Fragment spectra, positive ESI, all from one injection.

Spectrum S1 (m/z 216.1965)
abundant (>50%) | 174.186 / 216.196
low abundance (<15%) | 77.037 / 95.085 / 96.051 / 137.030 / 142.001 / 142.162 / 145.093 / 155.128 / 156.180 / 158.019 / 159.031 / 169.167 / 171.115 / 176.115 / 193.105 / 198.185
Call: Ion formula probably C12H26NO2+. It comes off at 193 s.
Peak formulas, by exact mass: 95.085: C7H11+; 174.186: C10H24NO+ (C2H2O lost); 198.185: C12H24NO+ (H2O lost); 216.196: C12H26NO2+ (precursor)

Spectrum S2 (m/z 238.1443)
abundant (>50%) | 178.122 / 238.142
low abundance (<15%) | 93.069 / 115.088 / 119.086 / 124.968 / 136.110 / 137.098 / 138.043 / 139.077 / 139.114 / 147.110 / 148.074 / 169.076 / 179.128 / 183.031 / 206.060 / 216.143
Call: Precursor loses C2H4O2 to 178.122. Low-mass fragments fit 119.086 C9H11+. It comes off at 193 s.

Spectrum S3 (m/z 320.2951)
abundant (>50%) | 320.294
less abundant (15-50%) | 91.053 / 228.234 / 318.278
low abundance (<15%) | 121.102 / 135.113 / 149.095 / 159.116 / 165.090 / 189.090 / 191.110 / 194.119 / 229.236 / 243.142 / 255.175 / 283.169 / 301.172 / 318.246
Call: The ion is C21H38NO+. It comes off at 195 s.

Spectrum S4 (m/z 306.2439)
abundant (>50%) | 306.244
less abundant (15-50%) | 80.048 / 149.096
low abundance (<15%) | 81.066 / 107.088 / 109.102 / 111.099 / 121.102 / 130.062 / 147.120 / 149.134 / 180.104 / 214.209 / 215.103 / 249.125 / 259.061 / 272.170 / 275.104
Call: Ion formula probably C19H32NO2+. It comes off at 197 s.
Peak formulas, by exact mass: 109.102: C8H13+; 121.102: C9H13+; 149.096: C10H13O+; 306.244: C19H32NO2+ (precursor)

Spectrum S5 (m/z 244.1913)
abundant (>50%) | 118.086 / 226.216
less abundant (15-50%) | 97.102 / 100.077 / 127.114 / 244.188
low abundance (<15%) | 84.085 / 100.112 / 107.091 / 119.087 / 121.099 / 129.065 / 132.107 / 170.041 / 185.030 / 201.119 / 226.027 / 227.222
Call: Tentatively Val-C8:0, CCCCCCCC(=O)NC(C(=O)O)C(C)C or a related isomer (C13H25NO3, [M+H]+). It comes off at 199 s.

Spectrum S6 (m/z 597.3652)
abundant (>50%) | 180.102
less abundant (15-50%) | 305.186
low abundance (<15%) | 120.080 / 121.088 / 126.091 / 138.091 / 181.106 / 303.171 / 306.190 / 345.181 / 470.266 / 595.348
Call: [M+H]+ of C33H48N4O6, probably Stercobilinogen, CCC1C(=O)NC(Cc2[nH]c(Cc3[nH]c(CC4NC(=O)C(C)C4CC)c(C)c3CCC(=O)O)c(CCC(=O)O)c2C)C1C. Class: Tetrapyrroles and derivatives. It comes off at 199 s.
Structure candidates for C33H48N4O6 [M+H]+, most likely first: 71% Stercobilinogen, CCC1C(=O)NC(Cc2[nH]c(Cc3[nH]c(CC4NC(=O)C(C)C4CC)c(C)c3CCC(=O)O)c(CCC(=O)O)c2C)C1C; 29% none of these
Peak formulas, by exact mass: 120.080: C8H10N+; 180.102: C10H14NO2+; 305.186: C17H25N2O3+; 345.181: C19H25N2O4+

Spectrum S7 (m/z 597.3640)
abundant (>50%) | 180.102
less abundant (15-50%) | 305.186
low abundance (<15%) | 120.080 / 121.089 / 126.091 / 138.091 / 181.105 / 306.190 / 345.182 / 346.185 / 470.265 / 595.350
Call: [M+H]+ of C33H48N4O6, probably Stercobilinogen, CCC1C(=O)NC(Cc2[nH]c(Cc3[nH]c(CC4NC(=O)C(C)C4CC)c(C)c3CCC(=O)O)c(CCC(=O)O)c2C)C1C. Class: Tetrapyrroles and derivatives. It comes off at 199 s.
Structure candidates for C33H48N4O6 [M+H]+, most likely first: 71% Stercobilinogen, CCC1C(=O)NC(Cc2[nH]c(Cc3[nH]c(CC4NC(=O)C(C)C4CC)c(C)c3CCC(=O)O)c(CCC(=O)O)c2C)C1C; 29% none of these
Peak formulas, by exact mass: 120.080: C8H10N+; 126.091: C7H12NO+; 138.091: C8H12NO+; 180.102: C10H14NO2+; 305.186: C17H25N2O3+; 345.182: C19H25N2O4+

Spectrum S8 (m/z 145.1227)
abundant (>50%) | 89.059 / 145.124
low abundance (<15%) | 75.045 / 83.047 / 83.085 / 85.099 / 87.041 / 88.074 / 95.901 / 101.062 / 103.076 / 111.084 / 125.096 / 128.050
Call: Ion formula probably C8H17O2+. This spectrum alone may not be enough to confirm it. It comes off at 201 s.
Structure candidates for C8H16O2 [M+H]+, most likely first: 14% octanoate, CCCCCCCC(=O)O; 5% Methyl heptanoate, CCCCCCC(=O)OC; 4% Hexyl acetate, CCCCCCOC(C)=O; 77% none of these
Peak formulas, by exact mass: 75.045: C3H7O2+ (C5H10 lost); 83.085: C6H11+ (C2H6O2 lost); 103.076: C5H11O2+ (C3H6 lost); 145.124: C8H17O2+ (precursor)

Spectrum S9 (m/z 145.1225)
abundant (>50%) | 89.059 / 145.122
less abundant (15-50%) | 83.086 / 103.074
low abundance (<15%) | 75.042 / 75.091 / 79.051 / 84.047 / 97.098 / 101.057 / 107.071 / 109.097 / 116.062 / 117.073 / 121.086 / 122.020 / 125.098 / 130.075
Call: Ion formula probably C8H17O2+. This spectrum alone may not be enough to confirm it. It comes off at 202 s.
Structure candidates for C8H16O2 [M+H]+, most likely first: 17% octanoate, CCCCCCCC(=O)O; 4% 6-Methylheptanoic acid, CC(C)CCCCC(=O)O; 3% Methyl heptanoate, CCCCCCC(=O)OC; 76% none of these
Peak formulas, by exact mass: 83.086: C6H11+ (C2H6O2 lost); 145.122: C8H17O2+ (precursor)

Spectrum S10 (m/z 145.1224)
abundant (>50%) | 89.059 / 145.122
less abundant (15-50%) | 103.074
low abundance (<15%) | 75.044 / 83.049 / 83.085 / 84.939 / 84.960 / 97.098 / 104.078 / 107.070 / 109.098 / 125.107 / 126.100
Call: Ion formula probably C8H17O2+. This spectrum alone may not be enough to confirm it. It comes off at 203 s.
Structure candidates for C8H16O2 [M+H]+, most likely first: 17% octanoate, CCCCCCCC(=O)O; 4% 6-Methylheptanoic acid, CC(C)CCCCC(=O)O; 3% Methyl heptanoate, CCCCCCC(=O)OC; 76% none of these
Peak formulas, by exact mass: 75.044: C3H7O2+ (C5H10 lost); 83.085: C6H11+ (C2H6O2 lost); 103.074: C5H11O2+ (C3H6 lost); 145.122: C8H17O2+ (precursor)

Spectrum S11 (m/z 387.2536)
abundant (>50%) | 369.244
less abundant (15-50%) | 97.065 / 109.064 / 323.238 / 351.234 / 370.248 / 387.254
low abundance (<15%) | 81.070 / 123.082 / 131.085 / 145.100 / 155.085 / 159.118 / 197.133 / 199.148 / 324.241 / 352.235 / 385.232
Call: The ion is C24H35O4+. A better scan would help confirm this. It comes off at 204 s.
Structure candidates for C24H34O4 [M+H]+, most likely first: 25% Bufalin, CC12CCC(O)CC1CCC1C2CCC2(C)C(c3ccc(=O)oc3)CCC12O; 75% none of these
Peak formulas, by exact mass: 81.070: C6H9+; 97.065: C6H9O+; 109.064: C7H9O+; 131.085: C10H11+; 155.085: C12H11+; 197.133: C15H17+; 199.148: C15H19+; 369.244: C24H33O3+ (H2O lost); 387.254: C24H35O4+ (precursor)

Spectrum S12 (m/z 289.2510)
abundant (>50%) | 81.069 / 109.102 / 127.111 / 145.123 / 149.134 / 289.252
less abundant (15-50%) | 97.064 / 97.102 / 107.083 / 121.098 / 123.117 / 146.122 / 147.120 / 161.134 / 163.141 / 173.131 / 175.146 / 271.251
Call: Low-mass fragments fit 145.123 C8H17O2+, 109.102 C8H13+. It comes off at 204 s.

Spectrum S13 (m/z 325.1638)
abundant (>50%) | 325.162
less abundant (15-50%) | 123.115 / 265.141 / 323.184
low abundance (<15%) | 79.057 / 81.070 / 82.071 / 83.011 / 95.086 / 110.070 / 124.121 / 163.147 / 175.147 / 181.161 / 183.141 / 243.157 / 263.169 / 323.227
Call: Ion formula probably C15H26NaO6+. A better scan would help confirm this. It comes off at 206 s.

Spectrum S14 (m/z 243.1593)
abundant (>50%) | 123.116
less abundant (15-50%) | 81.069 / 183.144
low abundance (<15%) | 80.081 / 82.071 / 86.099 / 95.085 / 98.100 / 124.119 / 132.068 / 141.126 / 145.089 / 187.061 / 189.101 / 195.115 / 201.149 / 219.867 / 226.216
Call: The ion is C13H23O4+. A better scan would help confirm this. It comes off at 207 s.
Peak formulas, by exact mass: 95.085: C7H11+; 123.116: C9H15+; 141.126: C9H17O+; 201.149: C11H21O3+ (C2H2O lost)

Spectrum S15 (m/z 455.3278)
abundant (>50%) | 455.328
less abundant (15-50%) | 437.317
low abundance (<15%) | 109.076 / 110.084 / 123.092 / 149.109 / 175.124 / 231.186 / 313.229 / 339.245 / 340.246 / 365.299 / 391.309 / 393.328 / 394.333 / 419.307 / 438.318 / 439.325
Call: Precursor loses H2O to 437.317. Low-mass fragments fit 123.092 C7H11N2+, 109.076 C6H9N2+. It comes off at 207 s.

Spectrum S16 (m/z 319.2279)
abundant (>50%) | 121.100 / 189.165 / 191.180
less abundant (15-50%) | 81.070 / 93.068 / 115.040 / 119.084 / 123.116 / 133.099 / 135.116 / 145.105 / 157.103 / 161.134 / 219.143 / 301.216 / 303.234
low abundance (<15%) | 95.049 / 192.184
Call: Precursor loses H2O to 301.216. Low-mass fragments fit 135.116 C10H15+, 95.049 C6H7O+, 81.070 C6H9+. It comes off at 208 s.

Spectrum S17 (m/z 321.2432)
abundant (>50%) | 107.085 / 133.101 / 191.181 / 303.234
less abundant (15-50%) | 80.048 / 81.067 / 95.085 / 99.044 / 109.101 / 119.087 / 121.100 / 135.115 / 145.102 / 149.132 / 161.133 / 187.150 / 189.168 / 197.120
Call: The ion is C20H33O3+. It comes off at 209 s.

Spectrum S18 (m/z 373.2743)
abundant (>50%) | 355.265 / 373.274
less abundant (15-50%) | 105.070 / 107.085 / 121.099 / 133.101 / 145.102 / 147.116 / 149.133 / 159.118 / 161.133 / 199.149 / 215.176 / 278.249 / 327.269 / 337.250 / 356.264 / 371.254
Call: The ion is C24H37O3+. It comes off at 209 s.

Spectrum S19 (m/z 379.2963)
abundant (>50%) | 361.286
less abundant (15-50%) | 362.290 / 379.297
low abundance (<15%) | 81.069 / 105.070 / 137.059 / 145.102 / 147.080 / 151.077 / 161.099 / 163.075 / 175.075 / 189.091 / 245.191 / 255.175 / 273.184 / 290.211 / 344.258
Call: Ion C22H39N2O3+, likely [M+H]+ of C22H38N2O3; structure open. It comes off at 211 s.
Peak formulas, by exact mass: 81.069: C6H9+; 137.059: C8H9O2+; 145.102: C11H13+; 147.080: C10H11O+; 163.075: C10H11O2+; 175.075: C11H11O2+; 245.191: C17H25O+; 290.211: C18H28NO2+ (C4H11NO lost); 344.258: C22H34NO2+ (H2O + NH3 lost); 361.286: C22H37N2O2+ (H2O lost); 379.297: C22H39N2O3+ (precursor)

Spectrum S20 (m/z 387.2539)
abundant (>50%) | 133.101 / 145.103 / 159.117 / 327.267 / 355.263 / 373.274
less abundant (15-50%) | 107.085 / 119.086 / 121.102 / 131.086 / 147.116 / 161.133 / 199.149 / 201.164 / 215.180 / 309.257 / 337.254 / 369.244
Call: The ion is C24H35O4+. Class: Steroids and steroid derivatives. It comes off at 211 s.
Structure candidates for C24H34O4 [M+H]+, most likely first: 28% Bufalin, CC12CCC(O)CC1CCC1C2CCC2(C)C(c3ccc(=O)oc3)CCC12O; 72% none of these
Peak formulas, by exact mass: 107.085: C8H11+; 119.086: C9H11+; 121.102: C9H13+; 131.086: C10H11+; 133.101: C10H13+; 147.116: C11H15+; 159.117: C12H15+; 161.133: C12H17+; 199.149: C15H19+; 201.164: C15H21+; 215.180: C16H23+; 309.257: C23H33+ (CH2O4 lost); 369.244: C24H33O3+ (H2O lost)

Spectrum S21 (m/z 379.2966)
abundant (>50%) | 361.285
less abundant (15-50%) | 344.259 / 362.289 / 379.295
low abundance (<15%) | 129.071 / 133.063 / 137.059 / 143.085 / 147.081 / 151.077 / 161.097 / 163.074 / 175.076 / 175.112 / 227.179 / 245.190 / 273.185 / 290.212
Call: Ion C22H39N2O3+, likely [M+H]+ of C22H38N2O3; structure open. It comes off at 212 s.
Peak formulas, by exact mass: 143.085: C11H11+; 147.081: C10H11O+; 175.076: C11H11O2+; 175.112: C12H15O+; 245.190: C17H25O+; 290.212: C18H28NO2+ (C4H11NO lost); 344.259: C22H34NO2+ (H2O + NH3 lost); 361.285: C22H37N2O2+ (H2O lost); 379.295: C22H39N2O3+ (precursor)

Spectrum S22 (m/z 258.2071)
abundant (>50%) | 86.096 / 132.102
less abundant (15-50%) | 127.111 / 160.134 / 212.198
low abundance (<15%) | 96.086 / 105.064 / 133.066 / 133.106 / 134.091 / 141.038 / 146.115 / 158.058 / 165.126 / 207.121 / 235.051 / 241.228 / 245.867
Call: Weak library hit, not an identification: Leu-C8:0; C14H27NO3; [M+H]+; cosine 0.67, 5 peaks. Ranked ion formulas (unconfirmed): C14H28NO3+ 0.42. Low-mass fragments fit 132.102 C6H14NO2+, 86.096 C5H12N+. It comes off at 212 s.

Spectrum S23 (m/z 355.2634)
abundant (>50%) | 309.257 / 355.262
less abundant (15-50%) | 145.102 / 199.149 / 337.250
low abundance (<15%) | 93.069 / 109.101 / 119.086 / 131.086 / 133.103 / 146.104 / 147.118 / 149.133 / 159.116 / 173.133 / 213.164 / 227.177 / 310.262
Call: Tentatively 12-Ketolithocholic acid, CC(CCC(=O)O)C1CCC2C3CCC4CC(O)CCC4(C)C3CC(=O)C12C (C24H38O4, [M+H-2H2O]+). Class: Steroids and steroid derivatives. It comes off at 214 s.
Structure candidates for C24H38O4 [M+H-2H2O]+, most likely first: 69% 12-Ketolithocholic acid, CC(CCC(=O)O)C1CCC2C3CCC4CC(O)CCC4(C)C3CC(=O)C12C; 31% none of these
Peak formulas, by exact mass: 93.069: C7H9+; 109.101: C8H13+; 119.086: C9H11+; 131.086: C10H11+; 145.102: C11H13+; 149.133: C11H17+; 159.116: C12H15+; 173.133: C13H17+; 199.149: C15H19+; 213.164: C16H21+; 309.257: C23H33+ (CH2O2 lost); 355.262: C24H35O2+ (precursor)

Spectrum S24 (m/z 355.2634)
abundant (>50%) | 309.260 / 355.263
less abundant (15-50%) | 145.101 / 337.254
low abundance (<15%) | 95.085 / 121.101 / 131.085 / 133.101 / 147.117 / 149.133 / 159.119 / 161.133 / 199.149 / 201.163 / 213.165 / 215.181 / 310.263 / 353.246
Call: Tentatively 12-Ketolithocholic acid, CC(CCC(=O)O)C1CCC2C3CCC4CC(O)CCC4(C)C3CC(=O)C12C (C24H38O4, [M+H-2H2O]+). It comes off at 215 s.

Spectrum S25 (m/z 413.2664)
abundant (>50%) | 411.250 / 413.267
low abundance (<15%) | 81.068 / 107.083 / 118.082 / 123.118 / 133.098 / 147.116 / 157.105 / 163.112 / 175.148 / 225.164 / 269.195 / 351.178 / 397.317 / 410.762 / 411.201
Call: The ion is C24H38NaO4+. It comes off at 216 s.

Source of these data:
Species: Homo sapiens
Instrument: maXis
Preparation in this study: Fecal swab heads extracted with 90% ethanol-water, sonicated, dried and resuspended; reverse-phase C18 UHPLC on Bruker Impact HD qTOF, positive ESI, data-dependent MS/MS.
Extract: 90% ethanol-water
Material: feces (swab extract)
Project: AMG Veg 500 09222016
Repository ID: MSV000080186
